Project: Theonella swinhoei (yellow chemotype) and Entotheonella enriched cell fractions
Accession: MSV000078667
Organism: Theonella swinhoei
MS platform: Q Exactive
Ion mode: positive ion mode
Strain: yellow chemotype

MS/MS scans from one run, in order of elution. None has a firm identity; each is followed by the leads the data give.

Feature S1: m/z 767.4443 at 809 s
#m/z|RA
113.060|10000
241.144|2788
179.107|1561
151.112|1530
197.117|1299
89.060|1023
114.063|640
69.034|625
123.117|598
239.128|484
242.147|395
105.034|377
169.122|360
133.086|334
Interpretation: By mass alone: 123.117 C9H15+, 113.060 C6H9O2+, 89.060 C4H9O2+, 69.034 C4H5O+. No confident formula. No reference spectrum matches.

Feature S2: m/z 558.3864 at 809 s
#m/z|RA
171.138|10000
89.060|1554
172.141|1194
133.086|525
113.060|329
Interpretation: Likely CCCCCCCC(=O)OCCOCCOCCOCCOCCOCCOCCOCCOCCO (C26H52O11, [M+NH4]+).
Fragment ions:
  m/z 89.060 C4H9O2+
  m/z 171.138 C10H19O2+
Chance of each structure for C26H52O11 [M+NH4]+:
  CCCCCCCC(=O)OCCOCCOCCOCCOCCOCCOCCOCCOCCO, p=0.74
  CCCCC(CC)C(=O)OCCOCCOCCOCCOCCOCCOCCOCCOCCO, p=0.05
  other, p=0.21

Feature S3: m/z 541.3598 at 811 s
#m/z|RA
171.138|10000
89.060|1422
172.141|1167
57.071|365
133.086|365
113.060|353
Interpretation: Ion formula probably C26H53O11+.
Fragment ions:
  m/z 89.060 C4H9O2+
  m/z 171.138 C10H19O2+

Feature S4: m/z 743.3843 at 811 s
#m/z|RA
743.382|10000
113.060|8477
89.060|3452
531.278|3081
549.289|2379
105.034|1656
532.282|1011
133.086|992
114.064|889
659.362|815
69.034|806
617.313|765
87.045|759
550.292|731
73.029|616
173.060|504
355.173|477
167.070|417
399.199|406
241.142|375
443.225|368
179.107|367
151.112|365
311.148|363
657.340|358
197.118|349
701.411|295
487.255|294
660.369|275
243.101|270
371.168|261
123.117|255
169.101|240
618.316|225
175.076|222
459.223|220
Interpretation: By mass alone: 113.060 C6H9O2+, 89.060 C4H9O2+, 87.045 C4H7O2+, 73.029 C3H5O2+, 69.034 C4H5O+. No confident formula. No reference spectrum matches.

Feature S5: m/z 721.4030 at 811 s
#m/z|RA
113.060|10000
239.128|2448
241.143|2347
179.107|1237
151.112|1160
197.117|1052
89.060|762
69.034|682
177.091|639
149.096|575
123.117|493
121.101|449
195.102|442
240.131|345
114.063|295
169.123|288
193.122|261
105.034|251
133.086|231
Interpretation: Tentative formulas, best first: C35H61O15+ 0.71. If right, neutral C35H60O15, [M+H]+. Under C35H61O15+: peaks explained: 241.143 C13H21O4+, 239.128 C13H19O4+, 197.117 C11H17O3+, 195.102 C11H15O3+, 179.107 C11H15O2+, 177.091 C11H13O2+, 151.112 C10H15O+, 149.096 C10H13O+, 123.117 C9H15+, 121.101 C9H13+, 113.060 C6H9O2+, 89.060 C4H9O2+, 69.034 C4H5O+. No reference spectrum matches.

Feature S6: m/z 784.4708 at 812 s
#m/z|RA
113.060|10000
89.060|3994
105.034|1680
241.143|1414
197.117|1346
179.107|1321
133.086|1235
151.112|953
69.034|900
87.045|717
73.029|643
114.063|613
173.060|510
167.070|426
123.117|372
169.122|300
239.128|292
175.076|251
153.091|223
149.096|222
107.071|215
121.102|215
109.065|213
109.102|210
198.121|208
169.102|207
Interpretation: By mass alone: 113.060 C6H9O2+, 89.060 C4H9O2+, 87.045 C4H7O2+, 73.029 C3H5O2+, 69.034 C4H5O+. No confident formula. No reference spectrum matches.

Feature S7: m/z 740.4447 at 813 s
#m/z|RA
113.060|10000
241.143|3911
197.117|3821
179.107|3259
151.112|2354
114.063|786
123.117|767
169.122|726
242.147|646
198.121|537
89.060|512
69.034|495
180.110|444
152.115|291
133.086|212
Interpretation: By mass alone: 123.117 C9H15+, 113.060 C6H9O2+, 89.060 C4H9O2+. No confident formula. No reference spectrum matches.

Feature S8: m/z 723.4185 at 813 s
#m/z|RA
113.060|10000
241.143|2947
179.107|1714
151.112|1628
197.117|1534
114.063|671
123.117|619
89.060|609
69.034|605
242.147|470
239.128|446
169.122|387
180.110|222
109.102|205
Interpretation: By mass alone: 123.117 C9H15+, 113.060 C6H9O2+, 89.060 C4H9O2+, 69.034 C4H5O+. No confident formula. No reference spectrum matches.

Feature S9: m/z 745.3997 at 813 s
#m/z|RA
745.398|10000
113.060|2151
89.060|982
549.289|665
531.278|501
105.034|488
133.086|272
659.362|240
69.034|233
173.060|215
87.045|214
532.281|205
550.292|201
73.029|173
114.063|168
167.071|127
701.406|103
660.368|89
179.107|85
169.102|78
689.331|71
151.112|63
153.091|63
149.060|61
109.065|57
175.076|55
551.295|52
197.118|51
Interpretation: By mass alone: 113.060 C6H9O2+, 89.060 C4H9O2+, 87.045 C4H7O2+, 73.029 C3H5O2+, 69.034 C4H5O+. No confident formula. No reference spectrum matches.

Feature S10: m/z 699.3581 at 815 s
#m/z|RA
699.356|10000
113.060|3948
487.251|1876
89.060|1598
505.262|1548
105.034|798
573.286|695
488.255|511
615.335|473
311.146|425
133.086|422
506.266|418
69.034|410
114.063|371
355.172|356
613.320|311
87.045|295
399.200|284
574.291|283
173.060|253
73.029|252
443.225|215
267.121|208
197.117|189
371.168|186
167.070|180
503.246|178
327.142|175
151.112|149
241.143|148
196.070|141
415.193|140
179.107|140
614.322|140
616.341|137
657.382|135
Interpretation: By mass alone: 113.060 C6H9O2+, 89.060 C4H9O2+, 87.045 C4H7O2+, 73.029 C3H5O2+, 69.034 C4H5O+. No confident formula. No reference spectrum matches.

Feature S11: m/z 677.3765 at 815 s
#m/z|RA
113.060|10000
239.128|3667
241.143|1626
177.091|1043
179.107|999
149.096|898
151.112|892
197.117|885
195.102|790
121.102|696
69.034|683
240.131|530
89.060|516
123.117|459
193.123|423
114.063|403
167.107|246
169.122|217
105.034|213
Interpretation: Tentative formulas, best first: C33H57O14+ 0.60. If right, neutral C33H56O14, [M+H]+. Under C33H57O14+: peaks explained: 241.143 C13H21O4+, 239.128 C13H19O4+, 197.117 C11H17O3+, 195.102 C11H15O3+, 193.123 C12H17O2+, 179.107 C11H15O2+, 177.091 C11H13O2+, 151.112 C10H15O+, 149.096 C10H13O+, 123.117 C9H15+, 121.102 C9H13+, 113.060 C6H9O2+, 89.060 C4H9O2+, 69.034 C4H5O+. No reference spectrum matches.

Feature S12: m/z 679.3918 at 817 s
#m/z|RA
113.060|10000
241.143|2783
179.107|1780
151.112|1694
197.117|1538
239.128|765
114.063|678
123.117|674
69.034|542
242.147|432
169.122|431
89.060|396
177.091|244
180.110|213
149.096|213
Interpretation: By mass alone: 123.117 C9H15+, 113.060 C6H9O2+, 69.034 C4H5O+. No confident formula. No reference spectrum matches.

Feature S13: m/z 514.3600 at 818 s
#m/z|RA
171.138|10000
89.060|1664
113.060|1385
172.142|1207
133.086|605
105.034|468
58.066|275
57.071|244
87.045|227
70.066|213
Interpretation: Tentatively CCCCCCCC(=O)OCCOCCOCCOCCOCCOCCOCCOCCO (C24H48O10, [M+NH4]+).
Fragment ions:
  m/z 89.060 C4H9O2+
  m/z 105.034 C7H5O+
  m/z 113.060 C6H9O2+
  m/z 171.138 C10H19O2+
Chance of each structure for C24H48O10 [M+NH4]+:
  CCCCCCCC(=O)OCCOCCOCCOCCOCCOCCOCCOCCO, p=0.68
  other, p=0.32

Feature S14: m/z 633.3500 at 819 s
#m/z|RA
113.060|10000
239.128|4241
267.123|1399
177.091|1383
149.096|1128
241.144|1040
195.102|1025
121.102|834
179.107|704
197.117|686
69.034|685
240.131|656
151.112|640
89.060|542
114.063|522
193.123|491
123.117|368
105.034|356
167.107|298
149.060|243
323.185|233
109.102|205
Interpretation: Ion formula probably C31H53O13+. This ion alone may not settle the call.
Fragment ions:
  m/z 69.034 C4H5O+
  m/z 89.060 C4H9O2+
  m/z 113.060 C6H9O2+
  m/z 121.102 C9H13+
  m/z 149.096 C10H13O+
  m/z 151.112 C10H15O+
  m/z 177.091 C11H13O2+
  m/z 179.107 C11H15O2+
  m/z 193.123 C12H17O2+
  m/z 195.102 C11H15O3+
  m/z 197.117 C11H17O3+
  m/z 239.128 C13H19O4+
  m/z 241.144 C13H21O4+
  m/z 267.123 C14H19O5+

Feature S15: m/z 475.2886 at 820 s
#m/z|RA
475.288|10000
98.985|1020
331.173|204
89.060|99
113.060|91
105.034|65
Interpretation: Ion formula probably C22H44NaO9+. This ion alone may not settle the call.
Fragment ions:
  m/z 89.060 C4H9O2+
  m/z 105.034 C7H5O+
  m/z 113.060 C6H9O2+
  m/z 331.173 C14H28NaO7+ (loss of C8H16O2)
  m/z 475.288 C22H44NaO9+ precursor
